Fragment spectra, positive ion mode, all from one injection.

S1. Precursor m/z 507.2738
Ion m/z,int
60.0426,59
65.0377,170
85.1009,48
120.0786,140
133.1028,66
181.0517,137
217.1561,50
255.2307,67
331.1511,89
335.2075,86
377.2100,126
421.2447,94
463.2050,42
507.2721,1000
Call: Tentative composition C29H40NaO6+. A better scan would help confirm this. Retention time: 525 s.

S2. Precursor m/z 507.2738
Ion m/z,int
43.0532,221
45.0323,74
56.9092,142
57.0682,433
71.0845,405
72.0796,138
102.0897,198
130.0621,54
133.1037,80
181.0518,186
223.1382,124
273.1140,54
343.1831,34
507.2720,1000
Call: Tentative composition C29H40NaO6+. Another ion of the same compound would help confirm this. Retention time: 528 s.

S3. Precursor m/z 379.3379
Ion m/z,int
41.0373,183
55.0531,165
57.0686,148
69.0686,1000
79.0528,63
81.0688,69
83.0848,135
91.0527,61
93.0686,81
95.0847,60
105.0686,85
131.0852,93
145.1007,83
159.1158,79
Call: Ion formula C28H43+; adduct and structure open. A better scan would help confirm this. Retention time: 525 s.
Fragment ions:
41.0373 C3H5+
55.0531 C4H7+
57.0686 C4H9+
69.0686 C5H9+
79.0528 C6H7+
81.0688 C6H9+
83.0848 C6H11+
91.0527 C7H7+
93.0686 C7H9+
95.0847 C7H11+
105.0686 C8H9+
131.0852 C10H11+
145.1007 C11H13+
159.1158 C12H15+
Possible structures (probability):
0.23 Ergosterol, CC(C)C(C)C=CC(C)C1CCC2C3=CC=C4CC(O)CCC4(C)C3CCC21C as [M+H-H2O]+
0.07 CC(C)C(C)C=CC(C)C1CCC2C3C(O)C=C4CC(O)CCC4(C)C3CCC12C as [M+H-2H2O]+
0.04 CC1=C(C=CC2=CCCC3(C)C2CCC3C(C)C=CC(C)C(C)C)CC(O)CC1 as [M+H-H2O]+
0.03 ergosta-7,22-diene-3beta,6beta-diol, CC(C)C(C)C=CC(C)C1CCC2C3=CC(O)C4CC(O)CCC4(C)C3CCC21C as [M+H-2H2O]+
0.63 other

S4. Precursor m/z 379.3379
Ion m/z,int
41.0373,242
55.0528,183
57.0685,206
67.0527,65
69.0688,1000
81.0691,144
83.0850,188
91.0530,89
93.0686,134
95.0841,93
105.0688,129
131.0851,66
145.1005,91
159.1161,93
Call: Ion formula C28H43+; adduct and structure open. Class: Steroids and steroid derivatives. A better scan would help confirm this. Retention time: 518 s.
Fragment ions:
41.0373 C3H5+
55.0528 C4H7+
57.0685 C4H9+
69.0688 C5H9+
81.0691 C6H9+
83.0850 C6H11+
91.0530 C7H7+
93.0686 C7H9+
95.0841 C7H11+
105.0688 C8H9+
131.0851 C10H11+
145.1005 C11H13+
159.1161 C12H15+
Possible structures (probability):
0.23 Ergosterol, CC(C)C(C)C=CC(C)C1CCC2C3=CC=C4CC(O)CCC4(C)C3CCC21C as [M+H-H2O]+
0.07 CC(C)C(C)C=CC(C)C1CCC2C3C(O)C=C4CC(O)CCC4(C)C3CCC12C as [M+H-2H2O]+
0.04 CC1=C(C=CC2=CCCC3(C)C2CCC3C(C)C=CC(C)C(C)C)CC(O)CC1 as [M+H-H2O]+
0.03 ergosta-7,22-diene-3beta,6beta-diol, CC(C)C(C)C=CC(C)C1CCC2C3=CC(O)C4CC(O)CCC4(C)C3CCC21C as [M+H-2H2O]+
0.63 other

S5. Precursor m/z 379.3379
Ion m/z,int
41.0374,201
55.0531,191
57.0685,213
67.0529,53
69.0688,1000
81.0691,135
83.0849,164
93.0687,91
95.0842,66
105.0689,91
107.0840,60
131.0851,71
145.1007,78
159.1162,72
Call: Ion formula C28H43+; adduct and structure open. Class: Steroids and steroid derivatives. A better scan would help confirm this. Retention time: 519 s.
Fragment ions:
41.0374 C3H5+
55.0531 C4H7+
57.0685 C4H9+
67.0529 C5H7+
69.0688 C5H9+
81.0691 C6H9+
83.0849 C6H11+
93.0687 C7H9+
95.0842 C7H11+
105.0689 C8H9+
107.0840 C8H11+
131.0851 C10H11+
145.1007 C11H13+
159.1162 C12H15+
Possible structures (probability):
0.23 Ergosterol, CC(C)C(C)C=CC(C)C1CCC2C3=CC=C4CC(O)CCC4(C)C3CCC21C as [M+H-H2O]+
0.07 CC(C)C(C)C=CC(C)C1CCC2C3C(O)C=C4CC(O)CCC4(C)C3CCC12C as [M+H-2H2O]+
0.04 CC1=C(C=CC2=CCCC3(C)C2CCC3C(C)C=CC(C)C(C)C)CC(O)CC1 as [M+H-H2O]+
0.03 ergosta-7,22-diene-3beta,6beta-diol, CC(C)C(C)C=CC(C)C1CCC2C3=CC(O)C4CC(O)CCC4(C)C3CCC21C as [M+H-2H2O]+
0.63 other

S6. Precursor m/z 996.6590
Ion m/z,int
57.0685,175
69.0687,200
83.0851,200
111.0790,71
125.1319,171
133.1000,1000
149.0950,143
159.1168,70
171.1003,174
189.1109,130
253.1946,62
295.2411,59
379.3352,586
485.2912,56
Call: By mass alone: 159.1168 C12H15+, 133.1000 C10H13+, 125.1319 C9H17+, 83.0851 C6H11+, 69.0687 C5H9+, 57.0685 C4H9+. Retention time: 523 s.

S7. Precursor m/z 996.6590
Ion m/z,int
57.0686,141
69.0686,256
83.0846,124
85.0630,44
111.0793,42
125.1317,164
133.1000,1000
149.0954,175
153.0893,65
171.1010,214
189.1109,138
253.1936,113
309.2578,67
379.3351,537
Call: By mass alone: 171.1010 C9H15O3+, 149.0954 C10H13O+, 133.1000 C10H13+, 125.1317 C9H17+, 83.0846 C6H11+, 69.0686 C5H9+, 57.0686 C4H9+. Retention time: 522 s.

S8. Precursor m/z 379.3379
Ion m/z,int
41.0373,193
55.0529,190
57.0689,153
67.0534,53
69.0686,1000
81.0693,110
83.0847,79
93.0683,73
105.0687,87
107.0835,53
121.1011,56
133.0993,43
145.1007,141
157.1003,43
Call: Ion formula C28H43+; adduct and structure open. Class: Steroids and steroid derivatives. A better scan would help confirm this. Retention time: 527 s.
Fragment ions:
41.0373 C3H5+
55.0529 C4H7+
57.0689 C4H9+
67.0534 C5H7+
69.0686 C5H9+
81.0693 C6H9+
83.0847 C6H11+
93.0683 C7H9+
105.0687 C8H9+
121.1011 C9H13+
133.0993 C10H13+
145.1007 C11H13+
157.1003 C12H13+
Possible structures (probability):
0.23 Ergosterol, CC(C)C(C)C=CC(C)C1CCC2C3=CC=C4CC(O)CCC4(C)C3CCC21C as [M+H-H2O]+
0.07 CC(C)C(C)C=CC(C)C1CCC2C3C(O)C=C4CC(O)CCC4(C)C3CCC12C as [M+H-2H2O]+
0.04 CC1=C(C=CC2=CCCC3(C)C2CCC3C(C)C=CC(C)C(C)C)CC(O)CC1 as [M+H-H2O]+
0.03 ergosta-7,22-diene-3beta,6beta-diol, CC(C)C(C)C=CC(C)C1CCC2C3=CC(O)C4CC(O)CCC4(C)C3CCC21C as [M+H-2H2O]+
0.63 other

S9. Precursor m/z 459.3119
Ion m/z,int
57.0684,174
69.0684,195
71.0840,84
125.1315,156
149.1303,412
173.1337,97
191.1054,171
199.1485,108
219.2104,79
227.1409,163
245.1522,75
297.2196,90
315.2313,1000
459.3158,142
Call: Ion C28H43O5+, likely [M+H]+ of C28H42O5; structure open. Class: Prenol lipids. Retention time: 532 s.
Fragment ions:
69.0684 C5H9+
125.1315 C9H17+
191.1054 C12H15O2+
219.2104 C16H27+
227.1409 C16H19O+
245.1522 C16H21O2+
297.2196 C21H29O+ loss of C7H14O4
315.2313 C21H31O2+ loss of C7H12O3
Possible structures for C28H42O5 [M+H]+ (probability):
0.42 Chaxine B, CC(C)C(C)C=CC(C)C1CCC2C(=CC(=O)OC3(C)CCC(O)CC3=O)C(=O)CCC21C
0.21 CC(C)C(C)C=CC(C)C1CCC2C(=CC(=O)OC3CCC(C)(O)C(=O)C3)C(=O)CCC21C
0.37 other

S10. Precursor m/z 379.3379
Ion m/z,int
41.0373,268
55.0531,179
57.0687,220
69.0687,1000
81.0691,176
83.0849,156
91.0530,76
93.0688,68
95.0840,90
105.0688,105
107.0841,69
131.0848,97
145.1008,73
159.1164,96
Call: Ion formula C28H43+; adduct and structure open. A better scan would help confirm this. Retention time: 523 s.
Fragment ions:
41.0373 C3H5+
55.0531 C4H7+
57.0687 C4H9+
69.0687 C5H9+
81.0691 C6H9+
83.0849 C6H11+
91.0530 C7H7+
93.0688 C7H9+
95.0840 C7H11+
105.0688 C8H9+
107.0841 C8H11+
131.0848 C10H11+
145.1008 C11H13+
159.1164 C12H15+
Possible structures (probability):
0.23 Ergosterol, CC(C)C(C)C=CC(C)C1CCC2C3=CC=C4CC(O)CCC4(C)C3CCC21C as [M+H-H2O]+
0.07 CC(C)C(C)C=CC(C)C1CCC2C3C(O)C=C4CC(O)CCC4(C)C3CCC12C as [M+H-2H2O]+
0.04 CC1=C(C=CC2=CCCC3(C)C2CCC3C(C)C=CC(C)C(C)C)CC(O)CC1 as [M+H-H2O]+
0.03 ergosta-7,22-diene-3beta,6beta-diol, CC(C)C(C)C=CC(C)C1CCC2C3=CC(O)C4CC(O)CCC4(C)C3CCC21C as [M+H-2H2O]+
0.63 other

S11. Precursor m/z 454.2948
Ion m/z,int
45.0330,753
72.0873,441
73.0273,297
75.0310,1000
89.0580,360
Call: Tentative composition C21H45NO7P+. Retention time: 519 s.
Fragment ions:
45.0330 C2H5O+
73.0273 C3H5O2+
89.0580 C4H9O2+

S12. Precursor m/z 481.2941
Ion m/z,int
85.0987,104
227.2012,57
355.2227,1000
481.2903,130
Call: Tentative composition C28H42NaO5+. A better scan would help confirm this. Retention time: 531 s.
Possible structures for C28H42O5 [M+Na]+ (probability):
0.12 Chaxine B, CC(C)C(C)C=CC(C)C1CCC2C(=CC(=O)OC3(C)CCC(O)CC3=O)C(=O)CCC21C
0.88 other

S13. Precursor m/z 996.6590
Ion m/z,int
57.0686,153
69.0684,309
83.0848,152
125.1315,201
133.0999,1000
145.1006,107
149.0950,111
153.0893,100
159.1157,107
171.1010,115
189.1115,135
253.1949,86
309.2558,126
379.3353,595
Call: By mass alone: 171.1010 C9H15O3+, 159.1157 C12H15+, 145.1006 C11H13+, 133.0999 C10H13+, 125.1315 C9H17+, 83.0848 C6H11+, 69.0684 C5H9+, 57.0686 C4H9+. Retention time: 521 s.

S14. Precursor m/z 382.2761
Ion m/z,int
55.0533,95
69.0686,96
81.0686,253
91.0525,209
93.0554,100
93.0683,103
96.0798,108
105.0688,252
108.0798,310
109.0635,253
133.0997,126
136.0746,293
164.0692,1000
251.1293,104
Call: Ion C25H36NO2+, likely [M+H]+ of C25H35NO2; structure open. Retention time: 531 s.
Fragment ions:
55.0533 C4H7+
69.0686 C5H9+
81.0686 C6H9+
93.0683 C7H9+
96.0798 C6H10N+
105.0688 C8H9+
108.0798 C7H10N+
109.0635 C7H9O+
133.0997 C10H13+
136.0746 C8H10NO+
164.0692 C9H10NO2+
251.1293 C17H17NO+•

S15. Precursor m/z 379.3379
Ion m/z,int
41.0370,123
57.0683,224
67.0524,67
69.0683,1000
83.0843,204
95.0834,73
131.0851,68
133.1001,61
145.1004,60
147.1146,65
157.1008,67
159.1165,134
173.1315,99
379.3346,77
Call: Ion formula C28H43+; adduct and structure open. Some main peaks are unassigned, so the spectrum may be mixed. Retention time: 530 s.

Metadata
Organism or sample type: Aspergillus parvulus
Instrument: 6545 Q-TOF LC/MS
Sample: setting: agar plate screening; medium: malt extract autolysate agar (Oxoid); strain: IBT 22039
Project: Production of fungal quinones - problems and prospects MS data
Keywords: Penicillium, quinones, toluquinone, terreic acid, anthraquinones
